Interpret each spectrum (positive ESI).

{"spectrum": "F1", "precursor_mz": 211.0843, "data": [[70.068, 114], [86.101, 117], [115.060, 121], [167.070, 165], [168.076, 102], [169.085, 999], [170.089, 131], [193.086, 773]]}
Best ion formula, uncertain: C13H11N2O+. A better scan would help confirm this. Retention time: 7.5 min.

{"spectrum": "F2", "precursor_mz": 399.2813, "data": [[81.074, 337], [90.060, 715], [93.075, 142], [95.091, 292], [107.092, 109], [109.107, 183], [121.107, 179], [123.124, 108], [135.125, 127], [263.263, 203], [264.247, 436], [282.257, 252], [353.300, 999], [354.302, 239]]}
Best ion formula, uncertain: C21H39N2O5+. A better scan would help confirm this. Retention time: 7.3 min.

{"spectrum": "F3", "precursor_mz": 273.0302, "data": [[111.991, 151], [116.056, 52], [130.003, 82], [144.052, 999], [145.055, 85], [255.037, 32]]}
Best ion formula, uncertain: C13H9N2O3S+. A better scan would help confirm this. Retention time: 7.5 min.

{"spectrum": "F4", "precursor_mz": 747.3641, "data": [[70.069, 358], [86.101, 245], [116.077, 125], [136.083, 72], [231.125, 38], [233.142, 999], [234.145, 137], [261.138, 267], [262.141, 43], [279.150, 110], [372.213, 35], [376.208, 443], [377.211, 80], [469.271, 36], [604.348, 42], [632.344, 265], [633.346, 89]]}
Ion C39H51N6O9+, likely [M+H]+ of C39H50N6O9; structure open. A better scan would help confirm this. Confidence 0.72. Retention time: 7.0 min.
Annotated peaks: 261.138 C18H17N2+ | 279.150 C18H19N2O+ | 632.344 C35H46N5O6+
Ranked candidates for C39H50N6O9 [M+H]+: CC(C)CC(NC(=O)C(Cc1ccccc1)NC(=O)C1CCC(=O)N1)C(=O)N1CCCC1C(=O)NC(Cc1ccc(O)cc1)C(=O)N1CCCC1C(=O)O (in silico) 0.11 | not listed 0.89

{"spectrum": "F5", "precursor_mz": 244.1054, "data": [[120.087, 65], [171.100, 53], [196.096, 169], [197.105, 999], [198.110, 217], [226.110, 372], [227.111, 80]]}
Best ion formula, uncertain: C13H14N3O2+. A better scan would help confirm this. Retention time: 8.1 min.

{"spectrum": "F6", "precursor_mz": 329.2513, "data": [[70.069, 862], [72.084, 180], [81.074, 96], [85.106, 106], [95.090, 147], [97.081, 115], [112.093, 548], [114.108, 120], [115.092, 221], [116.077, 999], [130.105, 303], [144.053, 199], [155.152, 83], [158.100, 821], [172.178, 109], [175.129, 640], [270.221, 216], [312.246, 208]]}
Best ion formula, uncertain: C16H33N4O3+. A better scan would help confirm this. Retention time: 7.0 min.

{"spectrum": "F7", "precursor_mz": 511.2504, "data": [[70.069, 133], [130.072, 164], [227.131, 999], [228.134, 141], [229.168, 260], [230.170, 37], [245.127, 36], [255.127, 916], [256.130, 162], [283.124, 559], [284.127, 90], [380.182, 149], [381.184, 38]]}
Best ion formula, uncertain: C27H35N4O6+. A better scan would help confirm this. Confidence 0.72. Retention time: 7.1 min.
Annotated peaks: 255.127 C7H19N4O6+

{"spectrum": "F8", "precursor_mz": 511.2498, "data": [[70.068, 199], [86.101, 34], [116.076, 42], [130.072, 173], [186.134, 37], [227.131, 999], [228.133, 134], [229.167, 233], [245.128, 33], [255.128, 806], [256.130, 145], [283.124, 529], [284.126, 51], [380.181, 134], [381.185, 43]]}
Ion C27H35N4O6+, likely [M+H]+ of C27H34N4O6; structure open. A better scan would help confirm this. Confidence 0.78. Retention time: 7.0 min.
Annotated peaks: 255.128 C7H19N4O6+ | 380.181 C18H26N3O6+

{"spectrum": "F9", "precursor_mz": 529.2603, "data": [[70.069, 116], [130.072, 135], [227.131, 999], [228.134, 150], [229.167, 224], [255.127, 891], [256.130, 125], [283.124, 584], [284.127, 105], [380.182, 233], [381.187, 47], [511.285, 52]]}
Best ion formula, uncertain: C27H37N4O7+. This ion alone may not settle the call. Confidence 0.53. Retention time: 7.1 min.

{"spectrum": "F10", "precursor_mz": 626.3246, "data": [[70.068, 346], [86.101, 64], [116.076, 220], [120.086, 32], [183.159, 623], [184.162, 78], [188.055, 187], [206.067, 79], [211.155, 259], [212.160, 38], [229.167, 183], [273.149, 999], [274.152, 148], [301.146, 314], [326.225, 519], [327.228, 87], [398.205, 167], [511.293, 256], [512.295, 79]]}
Ion C31H44N7O7+, likely [M+H]+ of C31H43N7O7; structure open. A better scan would help confirm this. Confidence 0.82. Retention time: 7.8 min.
Annotated peaks: 211.155 C10H19N4O+ | 326.225 C20H28N3O+ | 511.293 C28H39N4O5+

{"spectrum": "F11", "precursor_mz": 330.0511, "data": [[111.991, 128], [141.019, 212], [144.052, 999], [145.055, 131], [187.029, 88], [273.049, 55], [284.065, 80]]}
Best ion formula, uncertain: C15H12N3O4S+. A better scan would help confirm this. Retention time: 7.4 min.

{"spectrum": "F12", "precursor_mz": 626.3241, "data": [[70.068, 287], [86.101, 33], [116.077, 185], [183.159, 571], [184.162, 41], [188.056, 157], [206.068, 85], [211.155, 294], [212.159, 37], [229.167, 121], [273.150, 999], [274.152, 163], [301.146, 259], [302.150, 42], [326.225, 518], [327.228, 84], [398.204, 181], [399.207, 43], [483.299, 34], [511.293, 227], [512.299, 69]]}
Ion C31H44N7O7+, likely [M+H]+ of C31H43N7O7; structure open. A better scan would help confirm this. Confidence 0.81. Retention time: 7.8 min.
Annotated peaks: 206.068 C8H8N5O2+ | 211.155 C10H19N4O+ | 511.293 C28H39N4O5+

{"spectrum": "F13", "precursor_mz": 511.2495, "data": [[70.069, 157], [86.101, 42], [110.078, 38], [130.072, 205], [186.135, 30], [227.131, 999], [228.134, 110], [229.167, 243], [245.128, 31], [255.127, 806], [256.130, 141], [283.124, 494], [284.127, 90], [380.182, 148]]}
Ion C27H35N4O6+, likely [M+H]+ of C27H34N4O6; structure open. A better scan would help confirm this. Confidence 0.75. Retention time: 7.1 min.

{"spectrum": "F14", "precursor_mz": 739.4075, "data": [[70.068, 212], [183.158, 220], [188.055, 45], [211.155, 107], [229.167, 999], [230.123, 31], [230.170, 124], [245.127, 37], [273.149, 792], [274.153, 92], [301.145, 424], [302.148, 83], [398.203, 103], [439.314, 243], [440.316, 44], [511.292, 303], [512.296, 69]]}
Best ion formula, uncertain: C37H55N8O8+. A better scan would help confirm this. Confidence 0.63. Retention time: 8.7 min.
Annotated peaks: 211.155 C10H19N4O+ | 273.149 C17H21O3+ | 398.203 C17H28N5O6+

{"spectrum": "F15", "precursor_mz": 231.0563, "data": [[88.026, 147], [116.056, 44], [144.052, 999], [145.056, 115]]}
Best ion formula, uncertain: C12H11N2OS+. A better scan would help confirm this. Much of the strong signal is not assigned to this ion. Retention time: 7.5 min.

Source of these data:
Organism: Burkholderia
Acquired on: impact
This injection: genotype: hmgA variant; medium: LB; time: 48 h; extract: solid-phase extraction; strain: Burkholderia cenocepacia J2315 hmgA variant
Dataset: Burkholderia trimethoprim LB
